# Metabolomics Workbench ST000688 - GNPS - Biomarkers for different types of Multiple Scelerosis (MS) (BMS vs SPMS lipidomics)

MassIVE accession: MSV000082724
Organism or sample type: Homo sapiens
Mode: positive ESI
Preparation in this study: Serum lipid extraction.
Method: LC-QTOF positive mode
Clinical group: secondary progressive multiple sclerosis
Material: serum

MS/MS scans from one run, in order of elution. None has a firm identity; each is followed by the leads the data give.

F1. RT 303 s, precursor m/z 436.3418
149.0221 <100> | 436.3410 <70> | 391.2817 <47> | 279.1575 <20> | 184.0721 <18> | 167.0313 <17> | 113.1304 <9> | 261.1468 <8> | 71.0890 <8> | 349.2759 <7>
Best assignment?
Tentative composition C26H46NO4+. A better scan would help confirm this.

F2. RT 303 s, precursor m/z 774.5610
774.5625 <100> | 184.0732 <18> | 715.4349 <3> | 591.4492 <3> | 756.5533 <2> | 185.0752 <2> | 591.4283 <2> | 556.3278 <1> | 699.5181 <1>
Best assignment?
Likely formula C42H80NO9P ([M+H]+, ion C42H81NO9P+). Confidence 0.86.
Peak assignments: 184.0732 C5H15NO4P+; 756.5533 C42H79NO8P+; 774.5625 C42H81NO9P+ (precursor)

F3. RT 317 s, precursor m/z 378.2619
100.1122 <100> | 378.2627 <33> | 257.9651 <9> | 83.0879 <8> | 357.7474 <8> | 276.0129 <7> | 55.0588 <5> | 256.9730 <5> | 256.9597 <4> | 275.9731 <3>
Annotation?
Likely formula C22H35NO4 ([M+H]+, ion C22H36NO4+). A better scan would help confirm this. Confidence 0.79.
Structure candidates for C22H35NO4 [M+H]+, most likely first: CCCCCCCCOC(=O)c1ccccc1C(=O)OCCN(CC)CC 14%; none of these 86%
Peak assignments: 100.1122 C6H14N+; 378.2627 C22H36NO4+ (precursor)

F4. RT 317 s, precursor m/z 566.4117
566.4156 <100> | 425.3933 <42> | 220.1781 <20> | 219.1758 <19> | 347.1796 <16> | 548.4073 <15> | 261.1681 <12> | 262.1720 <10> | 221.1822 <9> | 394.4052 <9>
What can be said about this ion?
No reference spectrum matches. Formula: undetermined. Neutral losses: C2H8NO4P to 425.3933.

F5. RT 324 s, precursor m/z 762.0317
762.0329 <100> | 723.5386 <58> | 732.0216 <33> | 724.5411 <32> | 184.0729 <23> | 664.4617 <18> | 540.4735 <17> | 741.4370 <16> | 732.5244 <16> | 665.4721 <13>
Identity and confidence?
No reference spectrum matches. Formula: undetermined. Neutral losses: CH2O to 732.0216.

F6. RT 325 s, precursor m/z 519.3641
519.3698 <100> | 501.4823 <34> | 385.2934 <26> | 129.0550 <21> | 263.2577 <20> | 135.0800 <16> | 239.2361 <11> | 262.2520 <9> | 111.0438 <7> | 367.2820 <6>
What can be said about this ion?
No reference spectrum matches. Formula: undetermined. Low-mass fragments fit 129.0550 C6H9O3+.

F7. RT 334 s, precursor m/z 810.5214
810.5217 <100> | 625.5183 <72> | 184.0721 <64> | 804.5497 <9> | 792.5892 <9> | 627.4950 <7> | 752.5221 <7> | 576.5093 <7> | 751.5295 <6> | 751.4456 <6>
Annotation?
Likely formula C44H76NO10P ([M+H]+, ion C44H77NO10P+). A better scan would help confirm this. Confidence 0.75.
Peak assignments: 184.0721 C5H15NO4P+; 576.5093 C33H71NO4P+; 751.5295 C43H76O8P+; 752.5221 C42H75NO8P+; 810.5217 C44H77NO10P+ (precursor)

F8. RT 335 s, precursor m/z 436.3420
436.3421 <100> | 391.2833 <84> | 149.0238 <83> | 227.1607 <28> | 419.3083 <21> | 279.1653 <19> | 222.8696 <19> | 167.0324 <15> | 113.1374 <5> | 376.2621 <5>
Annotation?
Tentative composition C26H46NO4+. This spectrum alone may not be enough to confirm it. Confidence 0.66.
Peak assignments: 149.0238 C8H5O3+; 391.2833 C24H39O4+; 436.3421 C26H46NO4+ (precursor)

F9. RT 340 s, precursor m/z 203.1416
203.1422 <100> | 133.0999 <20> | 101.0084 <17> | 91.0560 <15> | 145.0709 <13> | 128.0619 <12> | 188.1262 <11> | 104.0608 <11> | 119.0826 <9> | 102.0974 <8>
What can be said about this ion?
Composition C14H19O+; not identified further. Possibly formed in the source.

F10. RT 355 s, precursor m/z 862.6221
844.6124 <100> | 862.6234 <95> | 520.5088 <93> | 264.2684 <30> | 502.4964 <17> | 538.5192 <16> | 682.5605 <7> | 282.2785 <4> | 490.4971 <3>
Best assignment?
A weak lead: Hex2Cer 34:1;O2, C46H87NO13, [M+H]+. Confidence 0.67.
Peak assignments: 264.2684 C18H34N+; 282.2785 C18H36NO+; 502.4964 C34H64NO+; 520.5088 C34H66NO2+; 538.5192 C34H68NO3+; 682.5605 C40H76NO7+; 844.6124 C46H86NO12+; 862.6234 C46H88NO13+ (precursor)

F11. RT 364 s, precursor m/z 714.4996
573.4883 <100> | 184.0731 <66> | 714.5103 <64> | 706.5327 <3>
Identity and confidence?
Tentative composition C39H73NO8P+. Confidence 0.80.
Peak assignments: 184.0731 C5H15NO4P+; 573.4883 C37H65O4+; 714.5103 C39H73NO8P+ (precursor)

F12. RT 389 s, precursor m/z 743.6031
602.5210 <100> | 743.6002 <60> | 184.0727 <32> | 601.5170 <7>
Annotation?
Composition C42H84N2O6P+; not identified further. A better scan would help confirm this.

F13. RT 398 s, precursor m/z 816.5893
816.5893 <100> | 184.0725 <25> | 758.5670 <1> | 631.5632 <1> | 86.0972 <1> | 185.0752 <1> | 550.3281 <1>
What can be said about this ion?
Likely formula C48H82NO7P ([M+H]+, ion C48H83NO7P+). Confidence 0.80.
Peak assignments: 184.0725 C5H15NO4P+; 631.5632 C41H75O4+; 816.5893 C48H83NO7P+ (precursor)

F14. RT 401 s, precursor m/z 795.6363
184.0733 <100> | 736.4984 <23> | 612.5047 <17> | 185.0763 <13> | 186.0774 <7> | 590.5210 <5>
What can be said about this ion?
Probably SM 41:4;O2, C46H87N2O6P, as [M+H]+. Confidence 0.85.
Peak assignments: 184.0733 C5H15NO4P+

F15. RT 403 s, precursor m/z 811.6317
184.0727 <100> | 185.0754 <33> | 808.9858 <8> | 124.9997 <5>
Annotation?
Tentative composition C46H88N2O7P+. Confidence 0.60.
Peak assignments: 124.9997 C2H6O4P+; 184.0727 C5H15NO4P+
